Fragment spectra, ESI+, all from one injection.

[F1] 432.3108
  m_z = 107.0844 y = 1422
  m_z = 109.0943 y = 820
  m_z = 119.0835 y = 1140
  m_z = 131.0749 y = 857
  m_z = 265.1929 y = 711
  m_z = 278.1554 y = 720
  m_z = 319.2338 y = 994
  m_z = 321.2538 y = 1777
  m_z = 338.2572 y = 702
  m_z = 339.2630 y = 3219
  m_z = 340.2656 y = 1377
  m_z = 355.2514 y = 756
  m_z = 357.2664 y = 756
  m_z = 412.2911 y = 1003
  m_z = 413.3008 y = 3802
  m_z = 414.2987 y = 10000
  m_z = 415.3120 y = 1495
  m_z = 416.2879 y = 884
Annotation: Tentative composition C26H42NO4+. Estimated probability 0.81. Elutes at 16.7 min.
Peak assignments: 414.2987 = C26H40NO3+ (H2O lost); 415.3120 = C26H41NO3+•

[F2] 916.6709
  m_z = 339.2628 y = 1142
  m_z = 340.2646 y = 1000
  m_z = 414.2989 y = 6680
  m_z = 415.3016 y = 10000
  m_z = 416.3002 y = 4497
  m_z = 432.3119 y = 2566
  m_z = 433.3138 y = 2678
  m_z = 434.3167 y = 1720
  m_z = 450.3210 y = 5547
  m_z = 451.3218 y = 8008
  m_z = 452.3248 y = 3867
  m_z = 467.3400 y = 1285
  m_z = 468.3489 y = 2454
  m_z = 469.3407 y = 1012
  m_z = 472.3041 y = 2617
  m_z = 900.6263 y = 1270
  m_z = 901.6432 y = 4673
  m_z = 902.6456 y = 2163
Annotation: Tentative composition C52H90N3O10+. This ion alone may not settle the call. Estimated probability 0.70. Elutes at 16.9 min.
Peak assignments: 339.2628 = C19H35N2O3+; 340.2646 = C23H34NO+; 415.3016 = C30H39O+; 416.3002 = C22H42NO6+; 432.3119 = C26H42NO4+; 433.3138 = C30H41O2+; 434.3167 = C28H40N3O+; 451.3218 = C30H43O3+; 468.3489 = C30H46NO3+; 901.6432 = C51H87N3O10+•

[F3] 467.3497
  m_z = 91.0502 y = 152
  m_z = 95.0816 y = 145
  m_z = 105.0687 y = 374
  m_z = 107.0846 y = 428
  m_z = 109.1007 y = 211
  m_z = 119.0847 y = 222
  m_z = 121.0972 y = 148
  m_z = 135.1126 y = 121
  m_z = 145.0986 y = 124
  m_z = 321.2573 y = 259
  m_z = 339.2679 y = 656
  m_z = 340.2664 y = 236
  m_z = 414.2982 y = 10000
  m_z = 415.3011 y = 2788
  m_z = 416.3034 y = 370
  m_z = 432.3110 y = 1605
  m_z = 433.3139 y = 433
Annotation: The ion is C26H47N2O5+. Elutes at 16.9 min.

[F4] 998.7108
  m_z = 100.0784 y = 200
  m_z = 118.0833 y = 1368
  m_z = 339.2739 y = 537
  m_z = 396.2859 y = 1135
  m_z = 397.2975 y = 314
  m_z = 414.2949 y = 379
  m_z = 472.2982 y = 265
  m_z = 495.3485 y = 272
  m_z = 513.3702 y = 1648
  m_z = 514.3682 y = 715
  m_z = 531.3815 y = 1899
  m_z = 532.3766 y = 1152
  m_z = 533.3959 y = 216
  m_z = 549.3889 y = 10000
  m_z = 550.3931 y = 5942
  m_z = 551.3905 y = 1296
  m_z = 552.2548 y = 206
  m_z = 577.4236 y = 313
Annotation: Tentative composition C55H101NO12P+. Estimated probability 0.51. Elutes at 16.9 min.
Peak assignments: 396.2859 = C19H43NO5P+; 513.3702 = C29H54O5P+; 550.3931 = C28H56NO9+; 551.3905 = C32H56O5P+

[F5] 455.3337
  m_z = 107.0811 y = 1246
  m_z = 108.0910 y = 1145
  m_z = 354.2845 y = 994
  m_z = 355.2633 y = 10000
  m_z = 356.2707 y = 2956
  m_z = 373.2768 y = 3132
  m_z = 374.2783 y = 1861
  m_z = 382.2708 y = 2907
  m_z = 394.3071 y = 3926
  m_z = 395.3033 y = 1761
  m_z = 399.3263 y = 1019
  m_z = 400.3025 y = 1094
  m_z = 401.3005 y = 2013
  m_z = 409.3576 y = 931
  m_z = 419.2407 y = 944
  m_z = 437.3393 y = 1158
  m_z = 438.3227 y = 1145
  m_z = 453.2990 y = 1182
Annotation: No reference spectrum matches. No confident formula. Neutral losses: 3 H2O to 401.3005. Small ions: 107.0811 C3H11N2O2+. Elutes at 17.0 min.

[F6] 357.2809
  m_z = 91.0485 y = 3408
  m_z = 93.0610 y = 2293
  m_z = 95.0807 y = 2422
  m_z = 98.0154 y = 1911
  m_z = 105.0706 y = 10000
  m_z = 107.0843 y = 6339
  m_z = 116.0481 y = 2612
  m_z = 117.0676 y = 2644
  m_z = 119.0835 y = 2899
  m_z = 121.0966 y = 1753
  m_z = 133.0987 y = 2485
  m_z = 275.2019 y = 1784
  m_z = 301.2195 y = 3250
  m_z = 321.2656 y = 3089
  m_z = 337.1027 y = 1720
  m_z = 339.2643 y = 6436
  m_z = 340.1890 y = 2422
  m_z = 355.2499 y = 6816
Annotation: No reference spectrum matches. No confident formula. Small ions: 121.0966 C4H13N2O2+, 105.0706 C8H9+. Elutes at 17.1 min.

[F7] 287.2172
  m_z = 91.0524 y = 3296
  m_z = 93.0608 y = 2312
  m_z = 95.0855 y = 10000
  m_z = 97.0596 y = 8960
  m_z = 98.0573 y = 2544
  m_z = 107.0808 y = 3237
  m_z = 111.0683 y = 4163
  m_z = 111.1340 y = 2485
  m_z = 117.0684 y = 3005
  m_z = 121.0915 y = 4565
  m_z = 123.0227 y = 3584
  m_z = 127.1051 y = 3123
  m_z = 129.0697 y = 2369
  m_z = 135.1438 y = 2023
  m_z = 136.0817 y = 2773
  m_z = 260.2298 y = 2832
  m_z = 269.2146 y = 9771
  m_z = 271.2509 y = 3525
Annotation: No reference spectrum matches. No confident formula. Small ions: 95.0855 C7H11+. Elutes at 17.1 min.

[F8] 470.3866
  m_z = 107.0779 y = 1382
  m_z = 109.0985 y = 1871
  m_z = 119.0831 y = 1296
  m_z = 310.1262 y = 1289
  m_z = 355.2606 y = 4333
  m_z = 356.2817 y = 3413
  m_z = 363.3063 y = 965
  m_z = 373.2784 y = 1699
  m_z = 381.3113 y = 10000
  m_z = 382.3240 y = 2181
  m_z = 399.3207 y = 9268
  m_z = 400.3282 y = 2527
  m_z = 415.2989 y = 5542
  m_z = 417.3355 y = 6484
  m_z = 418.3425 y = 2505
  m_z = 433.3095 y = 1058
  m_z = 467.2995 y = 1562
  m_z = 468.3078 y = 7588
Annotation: Tentative composition C27H52NO5+. Some main peaks are unassigned, so the spectrum may be mixed. Elutes at 17.1 min.

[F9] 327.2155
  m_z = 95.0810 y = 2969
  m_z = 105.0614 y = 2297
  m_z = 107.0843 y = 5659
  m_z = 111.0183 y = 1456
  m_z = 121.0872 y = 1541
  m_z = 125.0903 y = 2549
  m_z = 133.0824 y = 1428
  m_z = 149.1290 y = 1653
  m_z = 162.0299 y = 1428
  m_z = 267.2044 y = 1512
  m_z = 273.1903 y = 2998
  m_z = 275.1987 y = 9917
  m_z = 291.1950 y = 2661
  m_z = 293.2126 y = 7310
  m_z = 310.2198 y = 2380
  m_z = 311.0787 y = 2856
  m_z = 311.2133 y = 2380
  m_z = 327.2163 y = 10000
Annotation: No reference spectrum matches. No confident formula. Neutral losses: 2 H2O to 291.1950. Small ions: 111.0183 C4H3N2O2+. Elutes at 17.1 min.

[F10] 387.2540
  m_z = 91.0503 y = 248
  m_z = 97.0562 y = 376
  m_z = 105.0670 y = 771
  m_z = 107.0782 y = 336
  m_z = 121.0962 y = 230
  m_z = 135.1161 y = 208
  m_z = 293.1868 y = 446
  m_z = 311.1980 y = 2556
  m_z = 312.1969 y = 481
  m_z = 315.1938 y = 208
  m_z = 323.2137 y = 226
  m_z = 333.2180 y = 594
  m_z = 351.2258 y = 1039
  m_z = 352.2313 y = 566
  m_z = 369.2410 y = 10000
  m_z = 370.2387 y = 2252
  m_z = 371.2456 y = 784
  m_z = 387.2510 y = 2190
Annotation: C24H35O4+; most likely C24H34O4 as [M+H]+. No structure assigned. Estimated probability 0.87. Elutes at 17.1 min.
Ranked candidates for C24H34O4 [M+H]+: 3,12-Dioxo-5beta-chol-14-en-24-oic Acid, CC(CCC(=O)O)C1CC=C2C3CCC4CC(=O)CCC4(C)C3CC(=O)C21C 0.15; 1,7-Dioxo-5beta-chol-2-en-24-oic acid, CC(CCC(=O)O)C1CCC2C3C(=O)CC4CC=CC(=O)C4(C)C3CCC12C 0.15; 12alpha-hydroxy-3-oxochola-4,6-dien-24-oate, CC(CCC(=O)O)C1CCC2C3C=CC4=CC(=O)CCC4(C)C3CC(O)C12C 0.10; 3,12-Dioxochol-4-en-24-oic Acid, CC(CCC(=O)O)C1CCC2C3CCC4=CC(=O)CCC4(C)C3CC(=O)C12C 0.04; none of these 0.56
Peak assignments: 369.2410 = C24H33O3+ (H2O lost); 387.2510 = C24H35O4+ precursor

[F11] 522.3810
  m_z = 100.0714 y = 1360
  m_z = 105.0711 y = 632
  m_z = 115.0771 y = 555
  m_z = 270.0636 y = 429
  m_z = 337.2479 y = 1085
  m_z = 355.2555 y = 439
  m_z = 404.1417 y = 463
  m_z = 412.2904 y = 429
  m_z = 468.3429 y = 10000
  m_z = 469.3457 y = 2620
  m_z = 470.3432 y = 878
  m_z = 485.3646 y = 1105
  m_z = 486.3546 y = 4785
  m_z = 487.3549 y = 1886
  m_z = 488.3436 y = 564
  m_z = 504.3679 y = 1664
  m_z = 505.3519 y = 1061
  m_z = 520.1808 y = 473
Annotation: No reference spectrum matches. No confident formula. Neutral losses: NH3 to 505.3519, H2O to 504.3679. Small ions: 105.0711 C8H9+. Elutes at 17.1 min.

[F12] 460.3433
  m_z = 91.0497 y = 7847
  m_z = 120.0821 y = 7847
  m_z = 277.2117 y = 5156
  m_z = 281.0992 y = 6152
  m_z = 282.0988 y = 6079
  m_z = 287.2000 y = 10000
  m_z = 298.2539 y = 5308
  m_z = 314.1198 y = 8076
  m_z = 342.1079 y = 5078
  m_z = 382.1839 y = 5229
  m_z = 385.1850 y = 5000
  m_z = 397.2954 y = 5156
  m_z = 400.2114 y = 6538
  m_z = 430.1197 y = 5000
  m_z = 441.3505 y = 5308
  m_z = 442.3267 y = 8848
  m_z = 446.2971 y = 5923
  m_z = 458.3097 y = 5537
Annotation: Tentative composition C28H46NO4+. Some main peaks are unassigned, so the spectrum may be mixed. Elutes at 17.2 min.

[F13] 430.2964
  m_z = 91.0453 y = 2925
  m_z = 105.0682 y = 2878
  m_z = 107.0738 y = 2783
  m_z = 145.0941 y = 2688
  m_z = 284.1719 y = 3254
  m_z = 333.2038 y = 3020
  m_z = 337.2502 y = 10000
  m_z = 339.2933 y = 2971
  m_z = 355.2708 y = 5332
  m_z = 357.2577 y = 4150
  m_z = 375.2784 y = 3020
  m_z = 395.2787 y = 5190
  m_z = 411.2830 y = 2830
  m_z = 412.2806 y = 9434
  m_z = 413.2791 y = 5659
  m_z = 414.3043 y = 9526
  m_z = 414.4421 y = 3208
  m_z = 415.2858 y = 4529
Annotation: Tentative composition C26H40NO4+. Elutes at 17.2 min.

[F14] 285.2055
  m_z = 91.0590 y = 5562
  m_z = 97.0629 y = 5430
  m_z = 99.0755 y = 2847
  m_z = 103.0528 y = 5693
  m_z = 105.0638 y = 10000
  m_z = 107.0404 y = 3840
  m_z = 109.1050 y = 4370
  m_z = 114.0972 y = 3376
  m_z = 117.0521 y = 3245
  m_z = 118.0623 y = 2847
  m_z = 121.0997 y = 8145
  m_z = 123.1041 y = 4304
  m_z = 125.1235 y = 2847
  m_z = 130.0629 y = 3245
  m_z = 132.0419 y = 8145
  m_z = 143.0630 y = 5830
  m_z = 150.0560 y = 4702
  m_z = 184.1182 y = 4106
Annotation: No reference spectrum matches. No confident formula. Elutes at 17.2 min.

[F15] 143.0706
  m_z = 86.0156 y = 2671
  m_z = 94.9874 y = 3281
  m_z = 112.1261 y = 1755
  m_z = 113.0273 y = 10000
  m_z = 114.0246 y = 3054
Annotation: Tentative composition C7H11O3+. Some main peaks are unassigned, so the spectrum may be mixed. Elutes at 17.3 min.

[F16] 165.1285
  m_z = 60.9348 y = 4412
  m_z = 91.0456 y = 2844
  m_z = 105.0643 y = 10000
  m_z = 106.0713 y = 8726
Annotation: Tentative composition C11H17O+. Some main peaks are unassigned, so the spectrum may be mixed. Elutes at 17.3 min.

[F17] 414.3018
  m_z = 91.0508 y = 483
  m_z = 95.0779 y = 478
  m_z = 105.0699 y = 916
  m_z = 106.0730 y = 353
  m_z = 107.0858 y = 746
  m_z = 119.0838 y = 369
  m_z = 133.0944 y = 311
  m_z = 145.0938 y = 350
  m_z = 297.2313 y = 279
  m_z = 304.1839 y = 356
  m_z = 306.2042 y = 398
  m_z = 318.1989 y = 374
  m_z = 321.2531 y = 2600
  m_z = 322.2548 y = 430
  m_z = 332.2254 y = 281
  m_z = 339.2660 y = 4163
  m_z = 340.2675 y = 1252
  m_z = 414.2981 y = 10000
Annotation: The ion is C26H40NO3+. Elutes at 17.4 min.

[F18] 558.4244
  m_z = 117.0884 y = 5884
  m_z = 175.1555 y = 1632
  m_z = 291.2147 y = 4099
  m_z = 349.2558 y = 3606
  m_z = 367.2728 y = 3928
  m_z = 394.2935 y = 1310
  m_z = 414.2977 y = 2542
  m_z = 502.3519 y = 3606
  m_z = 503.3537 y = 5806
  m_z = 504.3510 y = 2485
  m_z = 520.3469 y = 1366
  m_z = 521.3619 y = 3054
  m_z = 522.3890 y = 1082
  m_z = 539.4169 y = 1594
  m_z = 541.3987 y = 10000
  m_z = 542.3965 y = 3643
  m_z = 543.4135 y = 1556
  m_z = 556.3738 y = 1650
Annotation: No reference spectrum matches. No confident formula. Neutral losses: NH3 to 541.3987. Elutes at 17.4 min.

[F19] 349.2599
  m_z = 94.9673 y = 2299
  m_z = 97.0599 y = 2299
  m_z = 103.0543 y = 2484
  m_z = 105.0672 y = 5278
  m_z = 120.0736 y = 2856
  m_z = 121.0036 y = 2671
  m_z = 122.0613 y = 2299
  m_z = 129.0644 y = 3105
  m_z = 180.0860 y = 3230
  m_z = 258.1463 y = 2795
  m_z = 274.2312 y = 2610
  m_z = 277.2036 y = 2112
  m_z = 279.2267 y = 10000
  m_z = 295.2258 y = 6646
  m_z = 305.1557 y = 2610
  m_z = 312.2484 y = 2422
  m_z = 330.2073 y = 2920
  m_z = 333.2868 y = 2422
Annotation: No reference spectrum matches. No confident formula. Neutral losses: 3 H2O to 295.2258. Small ions: 122.0613 C7H8NO+, 103.0543 C8H7+. Elutes at 17.5 min.

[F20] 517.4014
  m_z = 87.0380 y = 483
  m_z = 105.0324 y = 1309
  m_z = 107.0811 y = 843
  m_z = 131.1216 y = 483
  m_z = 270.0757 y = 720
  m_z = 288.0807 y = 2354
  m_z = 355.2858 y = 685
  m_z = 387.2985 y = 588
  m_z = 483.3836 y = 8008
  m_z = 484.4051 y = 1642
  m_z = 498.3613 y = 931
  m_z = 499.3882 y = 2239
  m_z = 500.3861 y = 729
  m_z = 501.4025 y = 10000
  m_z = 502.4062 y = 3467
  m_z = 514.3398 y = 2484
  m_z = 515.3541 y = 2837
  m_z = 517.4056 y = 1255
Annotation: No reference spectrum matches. No confident formula. Neutral losses: H2O to 499.3882. Small ions: 107.0811 C3H11N2O2+. Elutes at 17.5 min.

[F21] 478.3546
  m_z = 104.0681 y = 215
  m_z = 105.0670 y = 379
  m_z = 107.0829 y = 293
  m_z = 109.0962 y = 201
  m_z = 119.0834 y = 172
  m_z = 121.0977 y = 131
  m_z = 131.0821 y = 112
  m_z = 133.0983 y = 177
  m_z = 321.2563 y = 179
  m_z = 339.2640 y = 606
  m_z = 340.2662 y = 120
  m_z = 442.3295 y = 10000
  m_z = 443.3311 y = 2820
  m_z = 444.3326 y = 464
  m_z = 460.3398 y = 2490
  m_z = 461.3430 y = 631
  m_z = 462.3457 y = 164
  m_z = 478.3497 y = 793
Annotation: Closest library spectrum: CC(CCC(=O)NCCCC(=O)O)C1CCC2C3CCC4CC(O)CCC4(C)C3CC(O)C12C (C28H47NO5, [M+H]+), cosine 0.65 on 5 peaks; too weak to name it. No confident formula. Elutes at 17.7 min.

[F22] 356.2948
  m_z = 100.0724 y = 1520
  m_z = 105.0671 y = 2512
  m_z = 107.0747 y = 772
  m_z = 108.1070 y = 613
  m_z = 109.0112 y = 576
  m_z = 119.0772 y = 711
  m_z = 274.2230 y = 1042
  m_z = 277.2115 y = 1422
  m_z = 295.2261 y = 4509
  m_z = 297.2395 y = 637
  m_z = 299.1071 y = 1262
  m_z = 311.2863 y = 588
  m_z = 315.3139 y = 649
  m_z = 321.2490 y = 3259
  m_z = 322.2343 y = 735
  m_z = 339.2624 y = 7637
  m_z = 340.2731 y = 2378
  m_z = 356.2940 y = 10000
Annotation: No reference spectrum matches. No confident formula. Elutes at 17.7 min.

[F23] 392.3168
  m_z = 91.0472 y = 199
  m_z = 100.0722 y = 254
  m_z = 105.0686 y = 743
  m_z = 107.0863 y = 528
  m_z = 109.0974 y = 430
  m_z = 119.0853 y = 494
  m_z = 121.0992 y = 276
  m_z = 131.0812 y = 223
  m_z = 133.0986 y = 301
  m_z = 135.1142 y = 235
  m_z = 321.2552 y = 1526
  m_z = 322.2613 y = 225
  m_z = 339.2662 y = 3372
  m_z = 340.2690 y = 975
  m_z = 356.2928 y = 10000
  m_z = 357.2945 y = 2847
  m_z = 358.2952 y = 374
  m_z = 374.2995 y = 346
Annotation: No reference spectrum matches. No confident formula. Neutral losses: 2 H2O to 356.2928. Small ions: 107.0863 C8H11+. Elutes at 17.7 min.

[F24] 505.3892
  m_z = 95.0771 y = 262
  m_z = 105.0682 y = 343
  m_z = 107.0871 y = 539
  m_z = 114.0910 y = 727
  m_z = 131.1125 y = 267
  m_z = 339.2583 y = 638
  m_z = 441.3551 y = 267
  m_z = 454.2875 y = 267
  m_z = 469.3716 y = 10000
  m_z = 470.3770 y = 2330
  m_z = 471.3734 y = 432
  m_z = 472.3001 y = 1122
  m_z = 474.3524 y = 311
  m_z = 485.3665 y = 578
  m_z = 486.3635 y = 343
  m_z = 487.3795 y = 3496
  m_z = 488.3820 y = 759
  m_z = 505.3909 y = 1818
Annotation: Tentative composition C31H53O5+. Estimated probability 0.58. Elutes at 17.7 min.
Peak assignments: 107.0871 = C8H11+; 469.3716 = C31H49O3+ (2 H2O lost); 487.3795 = C31H51O4+ (H2O lost); 505.3909 = C31H53O5+ precursor

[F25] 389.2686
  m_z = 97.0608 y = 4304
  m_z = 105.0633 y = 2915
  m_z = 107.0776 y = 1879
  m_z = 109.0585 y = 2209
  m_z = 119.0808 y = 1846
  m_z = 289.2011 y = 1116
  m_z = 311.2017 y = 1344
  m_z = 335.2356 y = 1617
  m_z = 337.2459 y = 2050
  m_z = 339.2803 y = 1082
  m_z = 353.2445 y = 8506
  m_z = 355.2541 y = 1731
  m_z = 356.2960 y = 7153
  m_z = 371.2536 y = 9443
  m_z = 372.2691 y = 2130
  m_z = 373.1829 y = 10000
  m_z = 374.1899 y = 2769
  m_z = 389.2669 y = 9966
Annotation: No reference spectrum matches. No confident formula. Neutral losses: 3 H2O to 335.2356. Small ions: 119.0808 C4H11N2O2+. Elutes at 17.8 min.

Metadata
Sample origin: Streptomyces
Mass spectrometer: GCT
Material: bacterial culture isolated from marine sponge
Setting: marine sponge-associated
Dataset: Streptomyces from around Sabang island
Keywords: Marine Bacteria, Streptomyces
Accession: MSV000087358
